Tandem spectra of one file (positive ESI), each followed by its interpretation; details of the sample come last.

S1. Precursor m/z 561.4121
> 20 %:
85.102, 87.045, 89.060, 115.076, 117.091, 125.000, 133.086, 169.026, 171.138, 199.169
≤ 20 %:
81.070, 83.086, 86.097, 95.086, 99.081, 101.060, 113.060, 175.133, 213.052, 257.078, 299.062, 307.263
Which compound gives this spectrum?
Low-mass fragments fit 117.091 C6H13O2+, 115.076 C6H11O2+, 113.060 C6H9O2+, 101.060 C5H9O2+, 99.081 C6H11O+, 95.086 C7H11+, 89.060 C4H9O2+, 87.045 C4H7O2+, 86.097 C5H12N+, 85.102 C6H13+, 83.086 C6H11+, 81.070 C6H9+. RT = 35.5 min

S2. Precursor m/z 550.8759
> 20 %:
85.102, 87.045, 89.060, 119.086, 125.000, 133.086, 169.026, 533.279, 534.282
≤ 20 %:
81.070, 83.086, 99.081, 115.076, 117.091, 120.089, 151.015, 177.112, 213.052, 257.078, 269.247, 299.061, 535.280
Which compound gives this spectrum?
Low-mass fragments fit 119.086 C9H11+, 117.091 C6H13O2+, 115.076 C6H11O2+, 99.081 C6H11O+, 89.060 C4H9O2+, 87.045 C4H7O2+, 85.102 C6H13+, 83.086 C6H11+. RT = 35.5 min

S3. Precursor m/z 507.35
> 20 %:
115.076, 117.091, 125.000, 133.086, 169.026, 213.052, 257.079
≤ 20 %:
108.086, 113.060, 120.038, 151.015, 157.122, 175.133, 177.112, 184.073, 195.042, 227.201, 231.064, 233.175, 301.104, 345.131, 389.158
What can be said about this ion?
Low-mass fragments fit 117.091 C6H13O2+, 115.076 C6H11O2+, 113.060 C6H9O2+. RT = 35.5 min

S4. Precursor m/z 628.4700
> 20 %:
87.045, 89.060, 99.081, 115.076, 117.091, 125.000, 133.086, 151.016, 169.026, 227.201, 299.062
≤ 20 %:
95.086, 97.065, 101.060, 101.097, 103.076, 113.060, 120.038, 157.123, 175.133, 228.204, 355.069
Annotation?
Low-mass fragments fit 117.091 C6H13O2+, 115.076 C6H11O2+, 113.060 C6H9O2+, 103.076 C5H11O2+, 101.097 C6H13O+, 101.060 C5H9O2+, 99.081 C6H11O+, 97.065 C6H9O+, 95.086 C7H11+, 89.060 C4H9O2+, 87.045 C4H7O2+. RT = 35.5 min

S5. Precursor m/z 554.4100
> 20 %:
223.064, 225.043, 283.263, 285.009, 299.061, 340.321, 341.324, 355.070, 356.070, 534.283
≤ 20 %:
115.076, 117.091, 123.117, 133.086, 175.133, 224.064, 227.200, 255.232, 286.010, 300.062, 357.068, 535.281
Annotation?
Low-mass fragments fit 123.117 C9H15+, 117.091 C6H13O2+, 115.076 C6H11O2+. RT = 35.5 min

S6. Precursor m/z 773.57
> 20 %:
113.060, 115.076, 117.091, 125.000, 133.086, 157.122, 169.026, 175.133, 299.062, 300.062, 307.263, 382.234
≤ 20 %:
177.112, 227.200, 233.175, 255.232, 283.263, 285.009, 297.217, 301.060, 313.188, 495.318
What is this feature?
Low-mass fragments fit 117.091 C6H13O2+, 115.076 C6H11O2+, 113.060 C6H9O2+. RT = 35.5 min

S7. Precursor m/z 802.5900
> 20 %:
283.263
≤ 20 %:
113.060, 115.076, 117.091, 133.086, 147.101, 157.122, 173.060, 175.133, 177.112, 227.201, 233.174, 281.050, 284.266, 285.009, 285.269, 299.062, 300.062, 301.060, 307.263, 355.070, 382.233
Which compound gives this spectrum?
Low-mass fragments fit 117.091 C6H13O2+, 115.076 C6H11O2+, 113.060 C6H9O2+. RT = 35.5 min

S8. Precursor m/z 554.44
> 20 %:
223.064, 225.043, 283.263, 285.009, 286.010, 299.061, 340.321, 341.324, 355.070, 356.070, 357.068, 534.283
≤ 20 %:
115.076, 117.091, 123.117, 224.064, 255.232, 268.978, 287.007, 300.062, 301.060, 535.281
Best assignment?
Low-mass fragments fit 123.117 C9H15+, 117.091 C6H13O2+, 115.076 C6H11O2+. RT = 35.5 min

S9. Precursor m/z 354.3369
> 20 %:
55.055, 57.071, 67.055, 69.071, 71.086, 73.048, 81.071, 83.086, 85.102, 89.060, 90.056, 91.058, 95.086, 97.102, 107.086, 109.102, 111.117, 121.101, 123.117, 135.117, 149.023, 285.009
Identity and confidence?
Low-mass fragments fit 135.117 C10H15+, 123.117 C9H15+, 121.101 C9H13+, 111.117 C8H15+, 109.102 C8H13+, 107.086 C8H11+, 97.102 C7H13+, 95.086 C7H11+, 90.056 C3H8NO2+, 89.060 C4H9O2+, 85.102 C6H13+, 83.086 C6H11+, 81.071 C6H9+, 71.086 C5H11+, 69.071 C5H9+, 67.055 C5H7+, 57.071 C4H9+, 55.055 C4H7+. RT = 35.6 min

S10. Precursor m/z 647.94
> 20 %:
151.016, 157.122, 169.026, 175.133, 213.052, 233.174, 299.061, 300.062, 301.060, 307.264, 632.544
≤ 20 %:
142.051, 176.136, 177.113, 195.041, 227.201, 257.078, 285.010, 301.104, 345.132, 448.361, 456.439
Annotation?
Low-mass fragments fit 169.026 C6H5N2O4+, 142.051 C6H8NO3+. RT = 35.6 min

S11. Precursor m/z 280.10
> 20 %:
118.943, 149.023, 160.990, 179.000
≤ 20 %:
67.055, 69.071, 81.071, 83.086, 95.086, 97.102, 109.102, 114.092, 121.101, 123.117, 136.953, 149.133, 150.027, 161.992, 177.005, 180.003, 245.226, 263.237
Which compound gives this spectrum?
Low-mass fragments fit 123.117 C9H15+, 109.102 C8H13+, 97.102 C7H13+, 95.086 C7H11+, 83.086 C6H11+, 81.071 C6H9+, 69.071 C5H9+, 67.055 C5H7+. RT = 35.6 min

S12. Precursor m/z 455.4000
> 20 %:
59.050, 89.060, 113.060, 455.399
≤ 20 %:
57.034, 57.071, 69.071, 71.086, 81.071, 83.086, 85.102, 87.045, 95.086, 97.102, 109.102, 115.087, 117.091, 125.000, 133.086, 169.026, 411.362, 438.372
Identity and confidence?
Low-mass fragments fit 117.091 C6H13O2+, 115.087 C5H11N2O+, 113.060 C6H9O2+, 109.102 C8H13+, 97.102 C7H13+, 95.086 C7H11+, 89.060 C4H9O2+, 87.045 C4H7O2+, 85.102 C6H13+, 83.086 C6H11+, 81.071 C6H9+, 71.086 C5H11+, 69.071 C5H9+, 59.050 C3H7O+. RT = 35.6 min

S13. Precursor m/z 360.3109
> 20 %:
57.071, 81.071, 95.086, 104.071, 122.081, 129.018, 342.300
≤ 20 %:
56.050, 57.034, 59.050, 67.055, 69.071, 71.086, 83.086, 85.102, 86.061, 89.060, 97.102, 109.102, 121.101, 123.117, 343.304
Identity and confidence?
Low-mass fragments fit 123.117 C9H15+, 122.081 C4H12NO3+, 121.101 C9H13+, 109.102 C8H13+, 104.071 C4H10NO2+, 97.102 C7H13+, 95.086 C7H11+, 89.060 C4H9O2+, 86.061 C4H8NO+, 85.102 C6H13+, 83.086 C6H11+, 81.071 C6H9+, 71.086 C5H11+, 69.071 C5H9+, 67.055 C5H7+, 59.050 C3H7O+, 57.071 C4H9+, 57.034 C3H5O+, 56.050 C3H6N+. RT = 35.6 min

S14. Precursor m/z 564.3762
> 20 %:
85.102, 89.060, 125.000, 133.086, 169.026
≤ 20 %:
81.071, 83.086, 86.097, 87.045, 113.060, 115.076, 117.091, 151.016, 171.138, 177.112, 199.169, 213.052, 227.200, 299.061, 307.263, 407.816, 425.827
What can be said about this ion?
Low-mass fragments fit 117.091 C6H13O2+, 115.076 C6H11O2+, 113.060 C6H9O2+, 89.060 C4H9O2+, 87.045 C4H7O2+, 86.097 C5H12N+, 85.102 C6H13+, 83.086 C6H11+, 81.071 C6H9+. RT = 35.6 min

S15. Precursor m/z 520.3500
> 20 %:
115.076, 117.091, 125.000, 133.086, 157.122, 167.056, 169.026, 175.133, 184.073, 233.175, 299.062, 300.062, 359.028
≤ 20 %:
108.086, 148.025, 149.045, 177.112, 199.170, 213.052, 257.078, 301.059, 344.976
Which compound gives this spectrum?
Low-mass fragments fit 117.091 C6H13O2+, 115.076 C6H11O2+. RT = 35.6 min

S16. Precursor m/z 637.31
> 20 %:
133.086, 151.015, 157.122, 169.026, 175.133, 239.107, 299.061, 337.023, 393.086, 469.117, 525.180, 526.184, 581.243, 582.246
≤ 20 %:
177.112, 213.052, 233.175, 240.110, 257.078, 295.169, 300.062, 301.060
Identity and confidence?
Not annotated. RT = 35.6 min

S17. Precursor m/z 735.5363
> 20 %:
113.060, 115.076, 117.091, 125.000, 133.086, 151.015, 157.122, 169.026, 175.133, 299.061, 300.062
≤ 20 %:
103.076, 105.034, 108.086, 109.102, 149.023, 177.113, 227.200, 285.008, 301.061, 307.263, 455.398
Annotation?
Low-mass fragments fit 169.026 C6H5N2O4+, 117.091 C6H13O2+, 115.076 C6H11O2+, 113.060 C6H9O2+, 109.102 C8H13+, 103.076 C5H11O2+. RT = 35.6 min

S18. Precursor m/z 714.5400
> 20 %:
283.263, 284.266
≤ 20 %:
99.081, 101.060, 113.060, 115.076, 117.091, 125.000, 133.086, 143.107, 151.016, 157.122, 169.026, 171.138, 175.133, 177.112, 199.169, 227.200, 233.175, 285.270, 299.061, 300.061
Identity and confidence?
Low-mass fragments fit 117.091 C6H13O2+, 115.076 C6H11O2+. RT = 35.6 min

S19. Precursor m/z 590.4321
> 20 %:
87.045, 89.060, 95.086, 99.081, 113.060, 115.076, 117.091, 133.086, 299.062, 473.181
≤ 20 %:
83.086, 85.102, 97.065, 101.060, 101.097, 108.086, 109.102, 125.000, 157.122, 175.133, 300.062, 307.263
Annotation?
Low-mass fragments fit 117.091 C6H13O2+, 115.076 C6H11O2+, 113.060 C6H9O2+, 109.102 C8H13+, 101.097 C6H13O+, 101.060 C5H9O2+, 99.081 C6H11O+, 97.065 C6H9O+, 95.086 C7H11+, 89.060 C4H9O2+, 87.045 C4H7O2+, 85.102 C6H13+, 83.086 C6H11+. RT = 35.6 min

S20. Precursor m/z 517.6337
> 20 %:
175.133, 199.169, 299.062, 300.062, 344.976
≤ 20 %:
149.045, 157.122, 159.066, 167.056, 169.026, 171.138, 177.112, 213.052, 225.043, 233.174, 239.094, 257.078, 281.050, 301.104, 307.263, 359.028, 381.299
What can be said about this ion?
Reads as siloxane background ion. Confidence 0.95. RT = 35.6 min

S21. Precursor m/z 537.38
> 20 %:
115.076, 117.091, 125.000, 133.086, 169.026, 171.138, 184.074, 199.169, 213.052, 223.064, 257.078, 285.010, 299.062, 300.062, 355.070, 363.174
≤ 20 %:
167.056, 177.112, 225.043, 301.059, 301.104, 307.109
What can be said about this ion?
Low-mass fragments fit 117.091 C6H13O2+, 115.076 C6H11O2+. RT = 35.6 min

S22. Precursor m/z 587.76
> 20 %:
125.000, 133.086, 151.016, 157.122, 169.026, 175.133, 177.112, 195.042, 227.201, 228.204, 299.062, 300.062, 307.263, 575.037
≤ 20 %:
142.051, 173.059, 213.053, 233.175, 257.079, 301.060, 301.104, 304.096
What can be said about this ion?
Low-mass fragments fit 142.051 C6H8NO3+. RT = 35.7 min

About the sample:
Organism or sample type: Theonella swinhoei
Mass spectrometer: Q Exactive
Preparation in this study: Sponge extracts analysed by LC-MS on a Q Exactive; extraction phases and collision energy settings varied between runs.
Title: Theonella swinhoei (white chemotype)
Repository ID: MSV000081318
